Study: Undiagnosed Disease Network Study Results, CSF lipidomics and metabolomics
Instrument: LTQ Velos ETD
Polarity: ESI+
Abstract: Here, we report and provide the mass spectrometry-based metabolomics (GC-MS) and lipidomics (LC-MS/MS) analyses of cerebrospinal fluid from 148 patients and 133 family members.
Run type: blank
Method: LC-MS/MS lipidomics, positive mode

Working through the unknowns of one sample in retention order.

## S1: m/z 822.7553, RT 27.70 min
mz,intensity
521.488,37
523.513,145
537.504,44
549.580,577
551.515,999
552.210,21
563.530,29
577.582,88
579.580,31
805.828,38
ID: Tentative composition C51H100NO6+. A better scan would help confirm this.

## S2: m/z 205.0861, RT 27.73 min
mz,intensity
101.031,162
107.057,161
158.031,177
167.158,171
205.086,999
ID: Tentative composition C12H13O3+. A better scan would help confirm this.

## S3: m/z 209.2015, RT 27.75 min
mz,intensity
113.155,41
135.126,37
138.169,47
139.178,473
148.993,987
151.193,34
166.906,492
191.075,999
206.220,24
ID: Ion formula C13H25N2+; adduct and structure open. A better scan would help confirm this. Some main peaks are unassigned, so the spectrum may be mixed.

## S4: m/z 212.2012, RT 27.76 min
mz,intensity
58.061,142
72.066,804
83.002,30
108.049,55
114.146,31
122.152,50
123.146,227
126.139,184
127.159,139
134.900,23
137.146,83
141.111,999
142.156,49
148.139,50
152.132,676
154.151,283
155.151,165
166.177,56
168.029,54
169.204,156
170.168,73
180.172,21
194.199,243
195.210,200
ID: Tentative composition C13H26NO+. Some main peaks are unassigned, so the spectrum may be mixed.

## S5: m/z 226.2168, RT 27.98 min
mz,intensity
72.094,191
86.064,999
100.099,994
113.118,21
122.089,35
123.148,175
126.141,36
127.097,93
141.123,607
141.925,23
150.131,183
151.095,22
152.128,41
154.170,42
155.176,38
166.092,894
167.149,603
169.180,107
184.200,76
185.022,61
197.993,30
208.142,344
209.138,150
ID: Tentative composition C14H28NO+. A better scan would help confirm this. Some main peaks are unassigned, so the spectrum may be mixed.

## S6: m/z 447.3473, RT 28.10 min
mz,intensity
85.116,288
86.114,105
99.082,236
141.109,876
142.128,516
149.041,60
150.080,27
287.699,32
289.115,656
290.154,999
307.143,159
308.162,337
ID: Tentative composition C28H47O4+. A better scan would help confirm this. Some main peaks are unassigned, so the spectrum may be mixed.

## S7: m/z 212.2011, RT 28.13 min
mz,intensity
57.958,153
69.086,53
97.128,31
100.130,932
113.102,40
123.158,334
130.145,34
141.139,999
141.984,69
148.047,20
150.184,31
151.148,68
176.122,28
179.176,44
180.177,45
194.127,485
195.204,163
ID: Tentative composition C13H26NO+. A better scan would help confirm this. Some main peaks are unassigned, so the spectrum may be mixed.

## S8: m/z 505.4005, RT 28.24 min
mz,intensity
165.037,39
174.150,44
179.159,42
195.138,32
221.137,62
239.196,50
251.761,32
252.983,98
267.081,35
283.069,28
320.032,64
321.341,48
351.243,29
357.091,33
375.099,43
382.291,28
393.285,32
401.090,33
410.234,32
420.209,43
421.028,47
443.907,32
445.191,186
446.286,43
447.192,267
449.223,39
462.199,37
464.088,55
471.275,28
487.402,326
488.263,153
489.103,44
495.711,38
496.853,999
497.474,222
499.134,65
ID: Tentative composition C30H53N2O4+. A better scan would help confirm this. Some main peaks are unassigned, so the spectrum may be mixed.
